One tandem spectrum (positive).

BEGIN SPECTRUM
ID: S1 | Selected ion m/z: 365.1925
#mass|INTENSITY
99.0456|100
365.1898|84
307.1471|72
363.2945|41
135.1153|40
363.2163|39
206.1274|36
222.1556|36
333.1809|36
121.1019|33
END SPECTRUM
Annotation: Tentative composition C20H29O6+. The call may need more than this one scan. Some main peaks are unassigned, so the spectrum may be mixed. Retention 4.5 min.

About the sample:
Source: Homo sapiens
MS platform: maXis
Preparation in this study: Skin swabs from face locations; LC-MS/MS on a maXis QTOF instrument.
Time: day 1, 4 hours after first use
Material: facial skin swab
Treatment: Colgate facial cleanser
Title: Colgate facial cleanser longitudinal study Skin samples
